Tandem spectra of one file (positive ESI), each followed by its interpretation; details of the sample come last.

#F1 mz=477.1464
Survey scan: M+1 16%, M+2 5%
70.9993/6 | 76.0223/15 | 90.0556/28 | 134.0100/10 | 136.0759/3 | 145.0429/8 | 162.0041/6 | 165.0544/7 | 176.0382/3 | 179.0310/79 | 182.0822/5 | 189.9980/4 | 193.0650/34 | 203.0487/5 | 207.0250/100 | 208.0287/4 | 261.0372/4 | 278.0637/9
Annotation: By mass alone: 90.0556 C3H8NO2+. Candidate ion formulas, none certain: C18H29N4O7S2+ (92% of fragment height). Retention 131 s. Collision energy 30.

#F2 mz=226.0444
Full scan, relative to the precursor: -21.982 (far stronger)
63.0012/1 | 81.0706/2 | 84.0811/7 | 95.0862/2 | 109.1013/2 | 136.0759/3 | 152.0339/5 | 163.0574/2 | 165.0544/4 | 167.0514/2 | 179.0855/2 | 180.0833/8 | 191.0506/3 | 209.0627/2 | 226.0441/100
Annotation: No confident match or formula. Retention 132 s. Collision energy 30.

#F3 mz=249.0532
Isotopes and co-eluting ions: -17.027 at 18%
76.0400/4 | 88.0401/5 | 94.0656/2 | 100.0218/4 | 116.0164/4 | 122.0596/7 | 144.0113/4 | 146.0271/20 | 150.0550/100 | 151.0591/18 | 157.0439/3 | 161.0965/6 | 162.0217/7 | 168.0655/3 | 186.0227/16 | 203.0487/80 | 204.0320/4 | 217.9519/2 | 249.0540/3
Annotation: Ion C8H13N2O5S+, likely [M+H]+ of C8H12N2O5S; structure open. Class: Carboxylic acids and derivatives. Confidence 0.87. Retention 132 s. Collision energy 30.
Fragment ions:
m/z 249.0540 C8H13N2O5S+ precursor
m/z 203.0487 C7H11N2O3S+
m/z 186.0227 C7H8NO3S+
m/z 162.0217 C5H8NO3S+
m/z 150.0550 C8H8NO2+
m/z 146.0271 C5H8NO2S+
m/z 144.0113 C5H6NO2S+
m/z 122.0596 C7H8NO+
m/z 88.0401 C3H6NO2+

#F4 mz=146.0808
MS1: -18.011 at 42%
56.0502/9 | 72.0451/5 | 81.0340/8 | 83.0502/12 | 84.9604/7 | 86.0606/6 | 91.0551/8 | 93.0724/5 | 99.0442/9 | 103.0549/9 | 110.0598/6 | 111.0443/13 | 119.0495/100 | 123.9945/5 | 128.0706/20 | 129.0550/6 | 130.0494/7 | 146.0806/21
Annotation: The ion is C6H12NO3+. Some main peaks are unassigned, so the spectrum may be mixed. Retention 133 s. Collision energy 30.

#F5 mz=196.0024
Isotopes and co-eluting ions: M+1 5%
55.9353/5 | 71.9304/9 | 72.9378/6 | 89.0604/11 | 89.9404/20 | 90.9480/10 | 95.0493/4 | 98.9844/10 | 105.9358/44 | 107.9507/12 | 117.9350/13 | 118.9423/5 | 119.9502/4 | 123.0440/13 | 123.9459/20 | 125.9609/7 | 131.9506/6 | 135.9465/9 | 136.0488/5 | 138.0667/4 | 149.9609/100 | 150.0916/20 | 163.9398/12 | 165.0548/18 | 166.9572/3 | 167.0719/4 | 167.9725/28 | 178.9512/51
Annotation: Likely inorganic or metal-containing ion. Confidence 0.80. Retention 134 s. Collision energy 30.

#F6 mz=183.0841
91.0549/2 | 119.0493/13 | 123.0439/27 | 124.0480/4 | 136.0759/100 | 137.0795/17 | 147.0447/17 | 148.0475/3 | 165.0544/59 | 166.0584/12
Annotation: [M+H]+ of C9H11NO3, probably Tyrosine, NC(Cc1ccc(O)cc1)C(=O)O. Class: Carboxylic acids and derivatives. The selected precursor is its M+1 isotope peak. Confidence 0.86. Retention 134 s. Collision energy 30.

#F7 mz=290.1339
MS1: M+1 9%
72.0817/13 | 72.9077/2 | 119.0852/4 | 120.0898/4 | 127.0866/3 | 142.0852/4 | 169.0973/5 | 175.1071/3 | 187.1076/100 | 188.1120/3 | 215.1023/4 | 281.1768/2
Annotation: Tentatively Asp-Val-Gly, CC(C)C(NC(=O)C(N)CC(=O)O)C(=O)NCC(=O)O or a related isomer (C11H19N3O6, [M+H]+). Class: Polypeptides. Confidence 0.56. Retention 134 s. Collision energy 30.
Fragment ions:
m/z 187.1076 C8H15N2O3+
m/z 169.0973 C8H13N2O2+
m/z 72.0817 C4H10N+
Chance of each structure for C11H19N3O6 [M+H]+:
0.56 Asp-Val-Gly, CC(C)C(NC(=O)C(N)CC(=O)O)C(=O)NCC(=O)O
0.44 not listed

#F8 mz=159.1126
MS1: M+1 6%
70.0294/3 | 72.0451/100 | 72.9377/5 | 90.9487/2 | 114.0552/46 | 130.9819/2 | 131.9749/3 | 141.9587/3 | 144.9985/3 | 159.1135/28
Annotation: Tentatively N,N-dimethylmorpholine-4-carboxamide, CN(C)C(=O)N1CCOCC1 or a related isomer (C7H14N2O2, [M+H]+). Confidence 0.51. Retention 135 s. Collision energy 30.
Fragment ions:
m/z 159.1135 C7H15N2O2+ precursor
m/z 114.0552 C5H8NO2+
m/z 72.0451 C3H6NO+
Chance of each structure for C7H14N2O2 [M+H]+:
0.40 N,N-dimethylmorpholine-4-carboxamide, CN(C)C(=O)N1CCOCC1
0.60 not listed

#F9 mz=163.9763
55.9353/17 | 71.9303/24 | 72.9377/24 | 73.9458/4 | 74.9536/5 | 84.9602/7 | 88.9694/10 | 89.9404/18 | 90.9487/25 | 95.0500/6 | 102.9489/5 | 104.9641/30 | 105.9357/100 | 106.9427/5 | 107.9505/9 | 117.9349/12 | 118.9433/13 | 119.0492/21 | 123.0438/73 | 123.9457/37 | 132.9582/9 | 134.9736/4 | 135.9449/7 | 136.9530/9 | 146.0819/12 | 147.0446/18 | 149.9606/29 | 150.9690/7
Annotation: Likely inorganic or metal-containing ion. Confidence 0.80. Retention 135 s. Collision energy 30.

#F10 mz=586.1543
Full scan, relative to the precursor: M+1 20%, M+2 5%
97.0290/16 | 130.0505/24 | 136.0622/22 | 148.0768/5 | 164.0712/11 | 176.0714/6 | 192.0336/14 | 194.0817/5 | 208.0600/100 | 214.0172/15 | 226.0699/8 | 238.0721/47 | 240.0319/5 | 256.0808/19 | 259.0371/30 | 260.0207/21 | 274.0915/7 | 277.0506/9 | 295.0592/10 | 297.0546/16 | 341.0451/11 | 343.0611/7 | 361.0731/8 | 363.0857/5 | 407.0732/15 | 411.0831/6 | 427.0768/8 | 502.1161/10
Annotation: By mass alone: 136.0622 C5H6N5+, 130.0505 C5H8NO3+, 97.0290 C5H5O2+. Possible markers: 136.0622 (protonated adenine). Retention 135 s. Collision energy 30.

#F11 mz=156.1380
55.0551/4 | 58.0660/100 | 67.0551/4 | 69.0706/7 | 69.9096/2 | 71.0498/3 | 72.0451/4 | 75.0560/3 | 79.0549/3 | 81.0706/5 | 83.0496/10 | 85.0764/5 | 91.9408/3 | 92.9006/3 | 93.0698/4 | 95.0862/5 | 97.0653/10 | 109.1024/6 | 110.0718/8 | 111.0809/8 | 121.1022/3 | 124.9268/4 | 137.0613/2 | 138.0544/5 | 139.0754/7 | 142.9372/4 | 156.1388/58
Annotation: [M+H]+ of C9H17NO; best candidate, uncertain: Triacetonamine, CC1(C)CC(=O)CC(C)(C)N1. Confidence 0.62. Retention 135 s. Collision energy 30.
Fragment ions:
m/z 156.1388 C9H18NO+ precursor
m/z 111.0809 C7H11O+
m/z 109.1024 C8H13+
m/z 97.0653 C6H9O+
m/z 95.0862 C7H11+
m/z 93.0698 C7H9+
m/z 83.0496 C5H7O+
m/z 81.0706 C6H9+
m/z 69.0706 C5H9+
m/z 67.0551 C5H7+
m/z 58.0660 C3H8N+
Chance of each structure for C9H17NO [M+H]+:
0.62 Triacetonamine, CC1(C)CC(=O)CC(C)(C)N1
0.03 6-amino-2-methyloct-2-en-4-one, CCC(N)CC(=O)C=C(C)C
0.35 not listed

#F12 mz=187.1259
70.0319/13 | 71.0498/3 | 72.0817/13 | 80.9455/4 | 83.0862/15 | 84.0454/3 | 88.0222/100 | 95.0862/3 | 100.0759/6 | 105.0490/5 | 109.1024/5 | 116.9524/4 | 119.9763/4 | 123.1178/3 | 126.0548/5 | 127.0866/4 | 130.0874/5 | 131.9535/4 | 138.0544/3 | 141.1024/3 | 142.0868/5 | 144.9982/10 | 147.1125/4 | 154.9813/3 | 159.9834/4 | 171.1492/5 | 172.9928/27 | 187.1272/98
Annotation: Tentative composition C9H19N2S+. Confidence 0.56. Retention 136 s. Collision energy 30.
Fragment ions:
m/z 187.1272 C9H19N2S+ precursor
m/z 109.1024 C8H13+
m/z 105.0490 C3H9N2S+
m/z 88.0222 C3H6NS+
m/z 83.0862 C6H11+
m/z 72.0817 C4H10N+
Chance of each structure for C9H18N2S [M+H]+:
0.35 3-cyclohexyl-1,1-dimethylthiourea, CN(C)C(=S)NC1CCCCC1
0.65 not listed

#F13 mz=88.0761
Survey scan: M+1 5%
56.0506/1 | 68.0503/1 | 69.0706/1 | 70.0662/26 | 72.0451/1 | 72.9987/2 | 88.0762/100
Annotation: The ion is C4H10NO+. Confidence 0.92. Retention 136 s. Collision energy 30.
Fragment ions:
m/z 88.0762 C4H10NO+ precursor
m/z 70.0662 C4H8N+
Chance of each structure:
0.28 Diethanolamine, OCCNCCO as [M+H-H2O]+
0.05 1,2-dimethylaziridin-2-ol, CN1CC1(C)O as [M+H]+
0.04 2-(1-Aziridinyl)ethanol, OCCN1CC1 as [M+H]+
0.63 not listed

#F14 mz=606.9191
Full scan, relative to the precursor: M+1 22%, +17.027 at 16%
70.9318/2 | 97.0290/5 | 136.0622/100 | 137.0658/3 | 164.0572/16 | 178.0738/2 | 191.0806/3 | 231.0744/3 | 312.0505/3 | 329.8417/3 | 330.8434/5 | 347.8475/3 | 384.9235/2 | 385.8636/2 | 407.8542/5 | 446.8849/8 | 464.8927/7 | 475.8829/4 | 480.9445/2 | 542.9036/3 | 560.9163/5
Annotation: By mass alone: 164.0572 C6H6N5O+, 136.0622 C5H6N5+, 97.0290 C5H5O2+. Possible markers: 136.0622 (protonated adenine). Retention 137 s. Collision energy 30.

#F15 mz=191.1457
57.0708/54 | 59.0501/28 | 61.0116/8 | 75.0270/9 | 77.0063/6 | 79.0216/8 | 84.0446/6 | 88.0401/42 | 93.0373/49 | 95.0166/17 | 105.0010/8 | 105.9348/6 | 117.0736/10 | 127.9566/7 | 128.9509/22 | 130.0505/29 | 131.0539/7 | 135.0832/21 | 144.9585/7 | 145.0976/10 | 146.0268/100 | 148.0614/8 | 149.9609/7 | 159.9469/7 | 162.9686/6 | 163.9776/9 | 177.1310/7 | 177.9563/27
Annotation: Neutral losses: C4H8 to 135.0832. Retention 137 s. Collision energy 30.

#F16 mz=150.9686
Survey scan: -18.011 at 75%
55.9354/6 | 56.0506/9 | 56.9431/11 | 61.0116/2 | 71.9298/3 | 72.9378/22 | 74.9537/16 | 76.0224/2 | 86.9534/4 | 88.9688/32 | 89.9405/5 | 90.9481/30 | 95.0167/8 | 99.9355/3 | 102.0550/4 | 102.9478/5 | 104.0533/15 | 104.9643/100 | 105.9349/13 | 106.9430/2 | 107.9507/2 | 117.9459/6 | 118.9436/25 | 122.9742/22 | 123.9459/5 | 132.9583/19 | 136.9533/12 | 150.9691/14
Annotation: Likely inorganic or metal-containing ion. Confidence 0.80. Retention 137 s. Collision energy 30.

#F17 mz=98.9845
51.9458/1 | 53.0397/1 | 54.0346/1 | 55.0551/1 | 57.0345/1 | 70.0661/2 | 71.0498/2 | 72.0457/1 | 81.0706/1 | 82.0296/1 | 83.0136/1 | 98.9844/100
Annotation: Unknown. Retention 138 s. Collision energy 30.

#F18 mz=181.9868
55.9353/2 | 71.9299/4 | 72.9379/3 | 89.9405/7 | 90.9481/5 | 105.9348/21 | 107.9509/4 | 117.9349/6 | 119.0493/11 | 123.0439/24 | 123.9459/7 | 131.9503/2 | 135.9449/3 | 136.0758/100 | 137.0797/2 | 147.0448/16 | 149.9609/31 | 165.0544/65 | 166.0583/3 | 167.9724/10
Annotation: Likely inorganic or metal-containing ion. Confidence 0.80. Retention 138 s. Collision energy 30.

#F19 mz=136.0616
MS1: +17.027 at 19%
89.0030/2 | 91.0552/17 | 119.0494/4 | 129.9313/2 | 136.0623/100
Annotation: Tentative composition C5H6N5+. May be an in-source fragment. Retention 138 s. Collision energy 30.

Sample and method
Organism: Homo sapiens
MS platform: Agilent 6545 QTOF
Preparation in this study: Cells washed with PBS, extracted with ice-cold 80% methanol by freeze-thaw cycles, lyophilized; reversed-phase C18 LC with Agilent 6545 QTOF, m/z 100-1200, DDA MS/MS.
Extract: 80% methanol
Genotype: KDM2B knockdown (shKDM2B)
Strain: MDA-MB-231
Material: breast cancer cells
This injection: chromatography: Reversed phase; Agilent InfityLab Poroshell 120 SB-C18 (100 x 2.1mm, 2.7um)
Title: Transcriptional regulation of amino acid metabolism by KDM2B
Repository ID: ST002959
